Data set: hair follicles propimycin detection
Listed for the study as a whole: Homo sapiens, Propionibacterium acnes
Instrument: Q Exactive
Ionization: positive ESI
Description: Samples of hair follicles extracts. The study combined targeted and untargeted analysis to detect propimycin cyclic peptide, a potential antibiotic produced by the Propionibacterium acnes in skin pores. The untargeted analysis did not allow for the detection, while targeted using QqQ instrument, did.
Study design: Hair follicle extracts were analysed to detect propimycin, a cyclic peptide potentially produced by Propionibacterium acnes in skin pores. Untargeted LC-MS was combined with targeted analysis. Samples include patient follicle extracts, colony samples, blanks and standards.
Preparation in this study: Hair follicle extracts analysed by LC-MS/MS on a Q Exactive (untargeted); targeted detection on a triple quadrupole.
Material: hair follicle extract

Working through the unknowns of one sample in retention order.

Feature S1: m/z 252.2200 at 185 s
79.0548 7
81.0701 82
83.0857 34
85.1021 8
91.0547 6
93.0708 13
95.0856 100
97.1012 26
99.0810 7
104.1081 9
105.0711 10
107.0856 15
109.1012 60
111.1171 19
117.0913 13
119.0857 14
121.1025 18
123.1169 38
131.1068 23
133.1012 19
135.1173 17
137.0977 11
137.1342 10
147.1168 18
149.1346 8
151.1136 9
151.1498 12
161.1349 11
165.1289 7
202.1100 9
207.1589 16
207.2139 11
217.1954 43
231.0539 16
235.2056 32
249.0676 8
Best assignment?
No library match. No formula scored well.

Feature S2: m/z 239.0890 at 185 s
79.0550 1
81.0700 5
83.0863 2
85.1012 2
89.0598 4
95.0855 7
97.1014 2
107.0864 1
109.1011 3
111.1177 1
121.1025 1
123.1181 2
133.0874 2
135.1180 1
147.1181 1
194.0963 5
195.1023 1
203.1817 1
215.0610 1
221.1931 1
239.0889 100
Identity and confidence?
Tentatively Lactone G (AA-DEG), O=C1CCCCC(=O)OCCOCCO1 (C10H16O5, [M+Na]+). This ion alone may not settle the call.
Assigned peaks: 79.0550 C6H7+ loss of C4H9NaO5 | 81.0700 C6H9+ loss of C4H7NaO5 | 83.0863 C6H11+ loss of C4H5NaO5 | 85.1012 C6H13+ loss of C4H3NaO5 | 89.0598 C4H9O2+ loss of C6H7NaO3 | 95.0855 C7H11+ loss of C3H5NaO5 | 97.1014 C7H13+ loss of C3H3NaO5 | 107.0864 C8H11+ loss of C2H5NaO5 | 109.1011 C8H13+ loss of C2H3NaO5 | 111.1177 C8H15+ loss of C2HNaO5 | 239.0889 C10H16NaO5+ precursor

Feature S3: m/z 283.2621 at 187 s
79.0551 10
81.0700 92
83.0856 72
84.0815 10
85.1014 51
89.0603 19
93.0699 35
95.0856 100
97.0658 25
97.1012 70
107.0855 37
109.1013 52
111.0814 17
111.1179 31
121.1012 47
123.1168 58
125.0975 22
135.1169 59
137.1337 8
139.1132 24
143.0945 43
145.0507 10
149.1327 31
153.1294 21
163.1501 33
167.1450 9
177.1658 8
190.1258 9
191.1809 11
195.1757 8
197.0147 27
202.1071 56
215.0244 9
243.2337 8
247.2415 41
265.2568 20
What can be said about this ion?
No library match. No formula scored well. Neutral losses: 2 H2O to 247.2415. Fragments with one fitting formula: 109.1013 C8H13+, 97.1012 C7H13+, 95.0856 C7H11+, 89.0603 C4H9O2+, 85.1014 C6H13+, 83.0856 C6H11+, 81.0700 C6H9+, 79.0551 C6H7+.

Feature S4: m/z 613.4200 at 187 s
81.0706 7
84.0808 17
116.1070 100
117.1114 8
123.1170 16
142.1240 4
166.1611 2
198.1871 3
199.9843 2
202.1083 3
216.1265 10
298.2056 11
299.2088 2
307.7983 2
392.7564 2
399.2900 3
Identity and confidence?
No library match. Candidate ion formulas, none certain: C36H57N2O6+ (score 0.12, explains 68%). Fragments with one fitting formula: 84.0808 C5H10N+, 81.0706 C6H9+.

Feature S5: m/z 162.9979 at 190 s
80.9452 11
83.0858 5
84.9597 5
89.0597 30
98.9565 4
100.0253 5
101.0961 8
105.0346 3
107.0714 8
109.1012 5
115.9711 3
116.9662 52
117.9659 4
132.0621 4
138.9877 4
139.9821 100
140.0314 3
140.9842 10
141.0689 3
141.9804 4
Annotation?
Likely inorganic or metal-containing ion.

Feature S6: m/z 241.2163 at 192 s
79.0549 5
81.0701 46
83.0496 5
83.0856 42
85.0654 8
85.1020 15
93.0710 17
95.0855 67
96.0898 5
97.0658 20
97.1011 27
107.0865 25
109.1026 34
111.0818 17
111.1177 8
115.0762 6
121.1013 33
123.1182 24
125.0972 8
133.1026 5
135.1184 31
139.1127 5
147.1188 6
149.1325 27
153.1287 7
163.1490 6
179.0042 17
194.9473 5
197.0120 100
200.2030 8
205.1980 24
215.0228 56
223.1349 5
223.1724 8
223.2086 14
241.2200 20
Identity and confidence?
The ion is C15H29O2+. This scan alone may not settle the call.

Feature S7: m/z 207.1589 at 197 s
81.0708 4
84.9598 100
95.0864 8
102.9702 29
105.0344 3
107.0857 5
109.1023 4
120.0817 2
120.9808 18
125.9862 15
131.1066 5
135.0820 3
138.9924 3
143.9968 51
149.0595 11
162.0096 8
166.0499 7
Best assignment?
Ion formula probably C10H23O4+. Much of the strong signal is not assigned to this ion.

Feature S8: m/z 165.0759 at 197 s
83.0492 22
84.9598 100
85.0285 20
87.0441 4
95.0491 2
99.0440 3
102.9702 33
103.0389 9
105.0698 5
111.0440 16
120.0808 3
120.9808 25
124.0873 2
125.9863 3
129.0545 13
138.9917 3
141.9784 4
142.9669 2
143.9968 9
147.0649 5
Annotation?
Likely formula C6H12O5 ([M+H]+, ion C6H13O5+). Much of the strong signal is not assigned to this ion.

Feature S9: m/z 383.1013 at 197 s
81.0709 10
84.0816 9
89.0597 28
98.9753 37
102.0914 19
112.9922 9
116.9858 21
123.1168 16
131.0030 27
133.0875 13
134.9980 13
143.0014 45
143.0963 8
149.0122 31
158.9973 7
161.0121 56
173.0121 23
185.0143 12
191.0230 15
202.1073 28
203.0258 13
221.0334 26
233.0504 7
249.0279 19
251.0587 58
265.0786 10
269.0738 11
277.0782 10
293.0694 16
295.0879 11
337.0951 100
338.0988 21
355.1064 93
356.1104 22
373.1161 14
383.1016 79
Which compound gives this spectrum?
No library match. Candidate ion formulas, none certain: C15H19N4O6S+ (score 0.39, explains 92%); C17H20ClN2O6+ (score 0.17, explains 87%). Neutral losses: CO to 355.1064, CH2O2 to 337.0951, C5H8O4 to 251.0587. Fragments with one fitting formula: 102.0914 C5H12NO+, 89.0597 C4H9O2+, 84.0816 C5H10N+.

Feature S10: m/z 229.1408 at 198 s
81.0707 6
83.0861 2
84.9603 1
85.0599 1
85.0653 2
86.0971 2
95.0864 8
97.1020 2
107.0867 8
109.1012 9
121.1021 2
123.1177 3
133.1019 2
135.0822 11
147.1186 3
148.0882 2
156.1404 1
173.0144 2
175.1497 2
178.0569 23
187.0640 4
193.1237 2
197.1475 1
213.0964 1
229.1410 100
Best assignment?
Ion formula probably C10H22NaO4+. This ion alone may not settle the call.

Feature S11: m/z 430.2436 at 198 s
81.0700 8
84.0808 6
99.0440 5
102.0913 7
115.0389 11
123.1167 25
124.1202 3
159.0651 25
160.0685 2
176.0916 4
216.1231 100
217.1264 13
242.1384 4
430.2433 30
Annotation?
Likely COC(=O)CCC(=O)OCCN1C(C)(C)CC(OC(=O)CCC(=O)OC)CC1(C)C (C21H35NO8, [M+H]+).
Candidates for C21H35NO8 [M+H]+, with the chance of each: 0.78 COC(=O)CCC(=O)OCCN1C(C)(C)CC(OC(=O)CCC(=O)OC)CC1(C)C | 0.22 none of these
Assigned peaks: 81.0700 C6H9+ | 84.0808 C5H10N+ tetrahydropyridinium (piperidine type) | 99.0440 C5H7O2+ | 102.0913 C5H12NO+ | 115.0389 C5H7O3+ | 159.0651 C7H11O4+ | 176.0916 C7H14NO4+ | 216.1231 C10H18NO4+ | 242.1384 C12H20NO4+ loss of C9H16O4 | 430.2433 C21H36NO8+ precursor

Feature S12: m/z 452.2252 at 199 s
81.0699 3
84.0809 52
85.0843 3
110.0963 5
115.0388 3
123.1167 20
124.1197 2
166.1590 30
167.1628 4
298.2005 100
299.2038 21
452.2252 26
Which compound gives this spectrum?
Tentatively COC(=O)CCC(=O)OCCN1C(C)(C)CC(OC(=O)CCC(=O)OC)CC1(C)C (C21H35NO8, [M+Na]+).
Candidates for C21H35NO8 [M+Na]+, with the chance of each: 0.52 COC(=O)CCC(=O)OCCN1C(C)(C)CC(OC(=O)CCC(=O)OC)CC1(C)C | 0.48 none of these
Assigned peaks: 84.0809 C5H10N+ | 110.0963 C7H12N+ | 166.1590 C11H20N+ | 452.2252 C21H35NNaO8+ precursor

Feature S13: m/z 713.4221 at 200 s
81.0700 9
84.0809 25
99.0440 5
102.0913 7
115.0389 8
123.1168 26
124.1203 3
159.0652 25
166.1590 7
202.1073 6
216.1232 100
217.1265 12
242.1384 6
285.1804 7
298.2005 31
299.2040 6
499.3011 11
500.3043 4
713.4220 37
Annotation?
Ion formula probably C36H61N2O12+.
Assigned peaks: 81.0700 C6H9+ | 84.0809 C5H10N+ | 99.0440 C5H7O2+ | 102.0913 C5H12NO+ | 115.0389 C5H7O3+ | 159.0652 C7H11O4+ | 166.1590 C11H20N+ | 202.1073 C9H16NO4+ | 216.1232 C10H18NO4+ | 242.1384 C12H20NO4+ | 285.1804 C14H25N2O4+ | 298.2005 C16H28NO4+ | 499.3011 C25H43N2O8+ | 713.4220 C36H61N2O12+ precursor

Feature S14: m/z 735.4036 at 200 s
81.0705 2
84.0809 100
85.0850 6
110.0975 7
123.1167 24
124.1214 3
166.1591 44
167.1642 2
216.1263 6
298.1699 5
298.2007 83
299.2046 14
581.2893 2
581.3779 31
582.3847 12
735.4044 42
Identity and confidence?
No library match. No formula scored well. Fragments with one fitting formula: 166.1591 C11H20N+, 84.0809 C5H10N+.

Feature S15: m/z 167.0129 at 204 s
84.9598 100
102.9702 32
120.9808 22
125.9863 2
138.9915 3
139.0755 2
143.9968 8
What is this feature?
Likely inorganic or metal-containing ion.
